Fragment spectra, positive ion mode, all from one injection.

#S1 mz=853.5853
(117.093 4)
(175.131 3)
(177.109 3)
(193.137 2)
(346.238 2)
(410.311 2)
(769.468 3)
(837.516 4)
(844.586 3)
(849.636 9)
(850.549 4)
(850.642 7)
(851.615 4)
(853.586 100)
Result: Tentative composition C42H86NaO15+. Another ion of the same compound would help confirm this. Retention time: 6.2 min.

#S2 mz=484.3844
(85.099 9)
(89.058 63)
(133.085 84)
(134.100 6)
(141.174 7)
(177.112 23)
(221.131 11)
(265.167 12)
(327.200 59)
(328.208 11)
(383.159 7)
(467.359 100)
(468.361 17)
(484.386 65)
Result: Fragments with one fitting formula: 89.058 C4H9O2+. Commonly read as 89.058 (polyethylene glycol unit), though other structures fit. Tentative formulas, best first: C23H55N3O5P+ (score 0.32, explains 54%). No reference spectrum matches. Retention time: 6.0 min.

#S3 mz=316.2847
(88.075 30) = C4H10NO+
(106.085 100) = C4H12NO2+
(107.089 4)
(255.233 20) = C16H31O2+ loss of C2H7NO
(256.236 3)
(298.275 6) = C18H36NO2+ loss of H2O
(316.285 96) = C18H38NO3+ precursor
Result: Likely N,N-bis(2-hydroxyethyl)tetradecanamide, CCCCCCCCCCCCCC(=O)N(CCO)CCO or a close isomer (C18H37NO3, [M+H]+). Class: Fatty Acyls. (p = 0.73). Retention time: 6.0 min.
Structure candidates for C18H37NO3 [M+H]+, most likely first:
N,N-bis(2-hydroxyethyl)tetradecanamide, CCCCCCCCCCCCCC(=O)N(CCO)CCO: 0.73
something else: 0.27

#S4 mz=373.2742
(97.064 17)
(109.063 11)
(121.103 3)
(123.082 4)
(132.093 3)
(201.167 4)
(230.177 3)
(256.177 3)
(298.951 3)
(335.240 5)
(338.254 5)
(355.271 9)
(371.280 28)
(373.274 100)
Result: Tentative composition C24H37O3+. Retention time: 6.1 min.

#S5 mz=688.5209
(85.101 8) = C6H13+
(87.041 4)
(89.059 23) = C4H9O2+
(127.147 2) = C9H19+
(131.068 5)
(133.085 22) = C6H13O3+
(134.089 3)
(177.111 12) = C8H17O4+
(221.138 5) = C10H21O5+
(671.494 13) = C34H71O12+ loss of NH3
(672.498 4)
(684.919 3)
(685.418 2)
(688.521 100) = C34H74NO12+ precursor
Result: C34H74NO12+; most likely C34H70O12 as [M+NH4]+. No structure assigned. Class: Organooxygen compounds. (p = 0.85). Retention time: 6.3 min.
Structure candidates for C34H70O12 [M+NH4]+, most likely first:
CCCCCCCCCCCCOCCOCCOCCOCCOCCOCCOCCOCCOCCOCCOCCO: 0.48
something else: 0.52

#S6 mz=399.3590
(296.295 100) = C19H38NO+
(297.299 18)
(399.360 11) = C23H47N2O3+ precursor
Result: Likely pendecamaine, CCCCCCCCCCCCCCCC(=O)NCCC[N+](C)(C)CC(=O)[O-] or a close isomer (C23H46N2O3, [M+H]+). Class: Carboxylic acids and derivatives. (p = 0.80). Retention time: 6.0 min.
Structure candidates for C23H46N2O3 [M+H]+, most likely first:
pendecamaine, CCCCCCCCCCCCCCCC(=O)NCCC[N+](C)(C)CC(=O)[O-]: 0.80
something else: 0.20

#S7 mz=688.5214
(85.100 4) = C6H13+
(87.044 3) = C4H7O2+
(89.059 14) = C4H9O2+
(99.115 4)
(117.090 2) = C6H13O2+
(133.085 20) = C6H13O3+
(177.112 9) = C8H17O4+
(178.114 3)
(221.138 4) = C10H21O5+
(671.493 11) = C34H71O12+ loss of NH3
(672.496 5)
(684.913 5)
(685.436 3)
(688.522 100) = C34H74NO12+ precursor
Result: C34H74NO12+; most likely C34H70O12 as [M+NH4]+. No structure assigned. Class: Organooxygen compounds. (p = 0.85). Retention time: 6.3 min.
Structure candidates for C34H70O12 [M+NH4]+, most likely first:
CCCCCCCCCCCCOCCOCCOCCOCCOCCOCCOCCOCCOCCOCCOCCO: 0.48
something else: 0.52

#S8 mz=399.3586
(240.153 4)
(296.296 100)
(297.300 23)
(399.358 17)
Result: Tentative composition C23H47N2O3+. A better scan would help confirm this. Retention time: 6.0 min.

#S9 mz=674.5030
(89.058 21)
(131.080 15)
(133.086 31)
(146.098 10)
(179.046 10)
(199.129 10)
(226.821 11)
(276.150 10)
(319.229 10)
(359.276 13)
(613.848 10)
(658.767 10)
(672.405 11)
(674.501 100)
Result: Tentative composition C33H72NO12+. The call may need more than this one scan. Retention time: 6.1 min.

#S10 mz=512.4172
(87.044 8) = C4H7O2+
(89.059 33) = C4H9O2+
(121.063 10)
(124.081 5)
(133.086 39) = C6H13O3+
(146.095 5)
(177.110 21)
(221.138 7) = C10H21O5+
(301.271 6)
(327.201 13) = C14H31O8+
(495.388 100) = C26H55O8+ loss of NH3
(496.392 31)
(497.396 7)
(512.417 84) = C26H58NO8+ precursor
Result: Tentatively Dodecylheptaglycol, CCCCCCCCCCCCOCCOCCOCCOCCOCCOCCOCCO or a related isomer (C26H54O8, [M+NH4]+). Class: Organooxygen compounds. (p = 0.67). Retention time: 6.3 min.
Structure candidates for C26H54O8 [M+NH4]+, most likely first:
Dodecylheptaglycol, CCCCCCCCCCCCOCCOCCOCCOCCOCCOCCOCCO: 0.67
something else: 0.33

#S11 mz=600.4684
(85.099 5)
(89.059 31) = C4H9O2+
(90.064 3)
(113.134 3)
(117.090 4)
(133.085 25) = C6H13O3+
(177.110 15)
(221.140 3)
(257.252 4)
(291.229 3) = C19H31O2+
(415.250 4) = C18H39O10+
(583.440 32) = C30H63O10+ loss of NH3
(584.445 8)
(600.467 100) = C30H66NO10+ precursor
Result: Tentatively Polidocanol, CCCCCCCCCCCCOCCOCCOCCOCCOCCOCCOCCOCCOCCO or a related isomer (C30H62O10, [M+NH4]+). Class: Organooxygen compounds. A better scan would help confirm this. (p = 0.70). Retention time: 6.3 min.
Structure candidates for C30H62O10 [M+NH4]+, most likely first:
Polidocanol, CCCCCCCCCCCCOCCOCCOCCOCCOCCOCCOCCOCCOCCO: 0.70
something else: 0.30

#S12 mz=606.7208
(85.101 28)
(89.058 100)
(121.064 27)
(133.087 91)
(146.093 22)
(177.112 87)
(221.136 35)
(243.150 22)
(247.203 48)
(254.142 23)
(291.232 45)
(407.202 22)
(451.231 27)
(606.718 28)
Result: Fragments with one fitting formula: 85.101 C6H13+. No confident formula. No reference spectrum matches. Retention time: 6.3 min.

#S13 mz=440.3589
(89.059 47) = C4H9O2+
(121.101 15) = C9H13+
(133.085 38) = C6H13O3+
(165.088 18)
(166.094 12)
(177.112 21) = C8H17O4+
(195.115 16)
(283.176 90)
(286.198 11)
(293.221 17)
(371.063 14)
(423.330 100) = C22H47O7+ loss of NH3
(424.324 24) = C21H46NO7+ loss of CH4
(440.356 35) = C22H50NO7+ precursor
Result: Tentative composition C22H50NO7+. (p = 0.73). Retention time: 6.0 min.

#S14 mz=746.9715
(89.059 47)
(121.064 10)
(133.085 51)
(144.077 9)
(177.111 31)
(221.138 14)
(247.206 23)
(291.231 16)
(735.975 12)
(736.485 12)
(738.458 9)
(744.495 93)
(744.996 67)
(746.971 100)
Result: Fragments with one fitting formula: 89.059 C4H9O2+. Commonly read as 89.059 (polyethylene glycol unit), though other structures fit. No confident formula. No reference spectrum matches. Retention time: 6.3 min.

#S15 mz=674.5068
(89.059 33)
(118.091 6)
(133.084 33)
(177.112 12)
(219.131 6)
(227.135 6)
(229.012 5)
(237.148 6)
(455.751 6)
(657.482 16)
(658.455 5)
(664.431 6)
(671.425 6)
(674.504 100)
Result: Tentative composition C33H72NO12+. The call may need more than this one scan. Retention time: 6.1 min.

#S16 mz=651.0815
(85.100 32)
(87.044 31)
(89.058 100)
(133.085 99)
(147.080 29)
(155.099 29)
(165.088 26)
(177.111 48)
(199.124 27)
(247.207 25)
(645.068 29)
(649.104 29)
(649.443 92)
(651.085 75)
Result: Fragments with one fitting formula: 87.044 C4H7O2+, 85.100 C6H13+. No confident formula. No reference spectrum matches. Retention time: 6.2 min.

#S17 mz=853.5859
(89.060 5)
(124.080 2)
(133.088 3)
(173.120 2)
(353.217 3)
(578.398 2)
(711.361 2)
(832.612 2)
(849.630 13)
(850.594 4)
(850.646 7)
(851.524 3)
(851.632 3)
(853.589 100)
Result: Tentative composition C42H86NaO15+. Another ion of the same compound would help confirm this. Retention time: 6.2 min.

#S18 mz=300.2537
(83.086 9) = C6H11+
(84.091 8)
(90.056 12)
(95.084 9) = C7H11+
(118.086 100) = C5H12NO2+
(135.116 6) = C10H15+
(143.002 5)
(147.115 6)
(169.990 9)
(183.173 9) = C12H23O+
(235.126 5)
(254.248 5) = C16H32NO+ loss of CH2O2
(282.275 7)
(300.253 23) = C17H34NO3+ precursor
Result: C17H34NO3+; most likely C17H33NO3 as [M+H]+. No structure assigned. Class: Carboxylic acids and derivatives. (p = 0.88). Retention time: 6.2 min.

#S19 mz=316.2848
(88.075 28) = C4H10NO+
(106.086 100) = C4H12NO2+
(107.088 3)
(255.231 18) = C16H31O2+ loss of C2H7NO
(256.236 4)
(298.273 6) = C18H36NO2+ loss of H2O
(316.284 99) = C18H38NO3+ precursor
Result: Likely N,N-bis(2-hydroxyethyl)tetradecanamide, CCCCCCCCCCCCCC(=O)N(CCO)CCO or a close isomer (C18H37NO3, [M+H]+). Class: Fatty Acyls. (p = 0.73). Retention time: 6.0 min.
Structure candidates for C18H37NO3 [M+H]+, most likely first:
N,N-bis(2-hydroxyethyl)tetradecanamide, CCCCCCCCCCCCCC(=O)N(CCO)CCO: 0.73
something else: 0.27

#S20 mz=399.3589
(296.295 100) = C19H38NO+
(297.297 14)
(399.358 13) = C23H47N2O3+ precursor
Result: Likely pendecamaine, CCCCCCCCCCCCCCCC(=O)NCCC[N+](C)(C)CC(=O)[O-] or a close isomer (C23H46N2O3, [M+H]+). Class: Carboxylic acids and derivatives. A better scan would help confirm this. (p = 0.75). Retention time: 6.0 min.
Structure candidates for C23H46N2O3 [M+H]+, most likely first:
pendecamaine, CCCCCCCCCCCCCCCC(=O)NCCC[N+](C)(C)CC(=O)[O-]: 0.75
something else: 0.25

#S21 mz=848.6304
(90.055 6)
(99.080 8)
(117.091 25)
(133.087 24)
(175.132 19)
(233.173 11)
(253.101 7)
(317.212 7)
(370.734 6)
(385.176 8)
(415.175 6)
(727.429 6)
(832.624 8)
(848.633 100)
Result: Tentative composition C42H90NO15+. A better scan would help confirm this. Retention time: 6.2 min.

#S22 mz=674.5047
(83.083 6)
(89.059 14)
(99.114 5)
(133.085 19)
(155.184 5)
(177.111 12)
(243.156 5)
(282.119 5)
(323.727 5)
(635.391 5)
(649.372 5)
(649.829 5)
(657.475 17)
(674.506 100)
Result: Tentative composition C33H72NO12+. Retention time: 6.1 min.

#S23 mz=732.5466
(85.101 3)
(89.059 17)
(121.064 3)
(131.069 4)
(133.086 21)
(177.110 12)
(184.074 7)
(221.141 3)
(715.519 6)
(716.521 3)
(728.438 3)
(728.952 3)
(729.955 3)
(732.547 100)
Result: Mass differences fit NH3 to 715.519. Fragments with one fitting formula: 89.059 C4H9O2+, 85.101 C6H13+. Commonly read as 89.059 (polyethylene glycol unit), though other structures fit. No confident formula. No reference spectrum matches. Retention time: 6.3 min.

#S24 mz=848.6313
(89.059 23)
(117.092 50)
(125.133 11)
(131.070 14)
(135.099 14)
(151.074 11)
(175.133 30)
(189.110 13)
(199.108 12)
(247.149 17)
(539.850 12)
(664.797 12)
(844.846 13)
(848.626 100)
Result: Tentative composition C42H90NO15+. A better scan would help confirm this. Retention time: 6.2 min.

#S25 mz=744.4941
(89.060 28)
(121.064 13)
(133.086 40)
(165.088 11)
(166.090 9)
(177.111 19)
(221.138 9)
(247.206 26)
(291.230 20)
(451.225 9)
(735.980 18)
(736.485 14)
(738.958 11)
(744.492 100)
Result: Fragments with one fitting formula: 133.086 C6H13O3+, 89.060 C4H9O2+. Commonly read as 133.086 (polyethylene glycol unit), 89.060 (polyethylene glycol unit), though other structures fit. No confident formula. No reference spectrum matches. Retention time: 6.3 min.

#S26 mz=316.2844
(88.074 31) = C4H10NO+
(106.085 100) = C4H12NO2+
(107.086 5)
(255.232 19) = C16H31O2+ loss of C2H7NO
(298.273 10) = C18H36NO2+ loss of H2O
(316.286 76) = C18H38NO3+ precursor
Result: Likely N,N-bis(2-hydroxyethyl)tetradecanamide, CCCCCCCCCCCCCC(=O)N(CCO)CCO or a close isomer (C18H37NO3, [M+H]+). Class: Fatty Acyls. (p = 0.73). Retention time: 6.0 min.
Structure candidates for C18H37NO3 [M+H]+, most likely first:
N,N-bis(2-hydroxyethyl)tetradecanamide, CCCCCCCCCCCCCC(=O)N(CCO)CCO: 0.73
something else: 0.27

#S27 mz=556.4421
(85.100 10) = C6H13+
(89.059 36) = C4H9O2+
(99.116 5) = C7H15+
(111.117 4) = C8H15+
(133.086 32) = C6H13O3+
(134.090 4)
(155.098 7)
(177.112 15) = C8H17O4+
(221.141 8) = C13H19NO2+•
(254.143 4)
(371.240 4)
(539.416 52) = C28H59O9+ loss of NH3
(540.418 15)
(556.442 100) = C28H62NO9+ precursor
Result: Tentatively Octaethylene glycol monododecyl ether, CCCCCCCCCCCCOCCOCCOCCOCCOCCOCCOCCOCCO or a related isomer (C28H58O9, [M+NH4]+). (p = 0.60). Retention time: 6.3 min.
Structure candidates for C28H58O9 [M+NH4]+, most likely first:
Octaethylene glycol monododecyl ether, CCCCCCCCCCCCOCCOCCOCCOCCOCCOCCOCCOCCO: 0.60
something else: 0.40

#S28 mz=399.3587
(296.295 100) = C19H38NO+
(297.296 21)
(399.357 25) = C23H47N2O3+ precursor
Result: Likely pendecamaine, CCCCCCCCCCCCCCCC(=O)NCCC[N+](C)(C)CC(=O)[O-] or a close isomer (C23H46N2O3, [M+H]+). Class: Carboxylic acids and derivatives. (p = 0.80). Retention time: 6.0 min.
Structure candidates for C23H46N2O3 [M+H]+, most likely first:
pendecamaine, CCCCCCCCCCCCCCCC(=O)NCCC[N+](C)(C)CC(=O)[O-]: 0.80
something else: 0.20

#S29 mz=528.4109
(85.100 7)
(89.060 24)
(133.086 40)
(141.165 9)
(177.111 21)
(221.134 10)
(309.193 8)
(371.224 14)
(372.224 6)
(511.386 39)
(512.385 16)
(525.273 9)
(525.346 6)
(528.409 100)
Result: Tentatively CCCCCCCCCCOCCOCCOCCOCCOCCOCCOCCOCCO or a related isomer (C26H54O9, [M+NH4]+). Retention time: 6.0 min.

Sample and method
Species: Homo sapiens
Instrument: maXis
Study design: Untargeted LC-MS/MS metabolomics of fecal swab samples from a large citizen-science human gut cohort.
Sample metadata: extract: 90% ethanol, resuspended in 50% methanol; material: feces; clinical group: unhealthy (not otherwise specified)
Data set: AmericanGut3K dataset
Accession: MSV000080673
